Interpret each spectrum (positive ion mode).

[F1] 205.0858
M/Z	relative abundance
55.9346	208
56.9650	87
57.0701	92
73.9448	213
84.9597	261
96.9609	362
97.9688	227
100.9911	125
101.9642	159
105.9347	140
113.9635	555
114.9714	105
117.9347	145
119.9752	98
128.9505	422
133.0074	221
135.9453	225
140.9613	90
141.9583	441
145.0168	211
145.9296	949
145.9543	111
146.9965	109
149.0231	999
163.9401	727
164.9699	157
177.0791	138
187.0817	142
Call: Best ion formula, uncertain: C12H13O3+. Some main peaks are unassigned, so the spectrum may be mixed. Retention 56 s.

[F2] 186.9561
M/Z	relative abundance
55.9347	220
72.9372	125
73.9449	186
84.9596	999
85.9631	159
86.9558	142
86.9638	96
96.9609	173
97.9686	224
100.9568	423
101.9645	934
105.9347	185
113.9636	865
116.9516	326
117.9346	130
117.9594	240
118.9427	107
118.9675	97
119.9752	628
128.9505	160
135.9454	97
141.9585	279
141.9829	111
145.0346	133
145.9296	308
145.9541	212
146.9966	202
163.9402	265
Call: Reads as inorganic or metal-containing ion. Retention 56 s.

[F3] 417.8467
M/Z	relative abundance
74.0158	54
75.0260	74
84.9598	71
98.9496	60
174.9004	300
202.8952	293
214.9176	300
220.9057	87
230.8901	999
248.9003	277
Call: Reads as inorganic or metal-containing ion. Retention 55 s.

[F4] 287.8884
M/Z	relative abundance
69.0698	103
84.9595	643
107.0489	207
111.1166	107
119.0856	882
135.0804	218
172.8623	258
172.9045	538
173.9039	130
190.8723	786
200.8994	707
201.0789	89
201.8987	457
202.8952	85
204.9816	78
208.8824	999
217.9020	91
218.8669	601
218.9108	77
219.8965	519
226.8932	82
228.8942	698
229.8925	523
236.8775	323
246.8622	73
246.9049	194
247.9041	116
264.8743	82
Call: Reads as inorganic or metal-containing ion. Retention 56 s.

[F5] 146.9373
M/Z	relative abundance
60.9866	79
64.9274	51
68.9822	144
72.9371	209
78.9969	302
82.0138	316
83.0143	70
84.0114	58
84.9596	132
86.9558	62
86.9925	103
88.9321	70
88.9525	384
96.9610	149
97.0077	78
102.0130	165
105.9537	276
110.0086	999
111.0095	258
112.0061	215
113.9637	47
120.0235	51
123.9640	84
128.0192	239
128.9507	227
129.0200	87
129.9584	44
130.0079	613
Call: Reads as inorganic or metal-containing ion. A better scan would help confirm this. Retention 55 s.

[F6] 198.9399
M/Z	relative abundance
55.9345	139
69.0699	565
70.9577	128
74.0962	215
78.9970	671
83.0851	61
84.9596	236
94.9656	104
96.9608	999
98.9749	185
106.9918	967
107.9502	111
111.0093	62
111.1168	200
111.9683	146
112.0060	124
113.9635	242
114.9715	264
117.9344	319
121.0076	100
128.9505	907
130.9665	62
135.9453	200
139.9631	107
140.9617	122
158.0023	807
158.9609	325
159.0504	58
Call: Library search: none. No confident formula. Retention 56 s.

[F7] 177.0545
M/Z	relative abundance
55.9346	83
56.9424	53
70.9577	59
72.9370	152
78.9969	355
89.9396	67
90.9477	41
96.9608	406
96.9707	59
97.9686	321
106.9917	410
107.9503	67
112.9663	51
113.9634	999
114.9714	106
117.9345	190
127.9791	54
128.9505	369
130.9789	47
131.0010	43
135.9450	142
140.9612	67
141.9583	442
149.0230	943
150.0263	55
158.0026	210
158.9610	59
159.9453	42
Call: Best ion formula, uncertain: C10H9O3+. Some main peaks are unassigned, so the spectrum may be mixed. Retention 56 s.

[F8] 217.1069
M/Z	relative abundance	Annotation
69.0700	93	C5H9+
83.0489	227	C5H7O+
84.9596	162
88.9525	30
101.0595	93	C5H9O2+
111.0438	546	C6H7O2+
114.9841	51
130.9787	103
132.9947	73
155.0700	999	C8H11O3+ (C2H6O2 lost)
156.0737	52
158.9736	98
173.0806	840	C8H13O4+ (C2H4O lost)
175.0278	106
176.9837	105
192.9777	86
194.9727	146
199.0966	81	C10H15O4+ (H2O lost)
217.1067	588	C10H17O5+ precursor
Call: Tentatively Lactone G (AA-DEG), O=C1CCCCC(=O)OCCOCCO1 or a related isomer (C10H16O5, [M+H]+). Retention 55 s.
Possible structures (probability): Lactone G (AA-DEG), O=C1CCCCC(=O)OCCOCCO1 as [M+H]+ (0.32); bis(2-hydroxyethyl) hexanedioate, O=C(CCCCC(=O)OCCO)OCCO as [M+H-H2O]+ (0.07); 6-[2-(2-hydroxyethoxy)ethoxy]-6-oxohexanoic acid, O=C(O)CCCCC(=O)OCCOCCO as [M+H-H2O]+ (0.06); other (0.55)

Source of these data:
Listed for the study as a whole: Aspergillaceae sp., Meruliaceae sp.
Instrument: Q Exactive Plus
Preparation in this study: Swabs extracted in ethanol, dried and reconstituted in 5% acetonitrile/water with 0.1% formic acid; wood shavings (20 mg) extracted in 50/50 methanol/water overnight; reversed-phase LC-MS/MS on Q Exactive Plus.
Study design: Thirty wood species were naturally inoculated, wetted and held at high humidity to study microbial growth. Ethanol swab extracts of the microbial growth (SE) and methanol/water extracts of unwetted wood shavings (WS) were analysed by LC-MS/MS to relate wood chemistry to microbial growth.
Run details: material: surface swab of wetted wood coupon (microbial growth); method: reverse phase LC-MS/MS, Q Exactive Plus; extract: ethanol swab extract
Title: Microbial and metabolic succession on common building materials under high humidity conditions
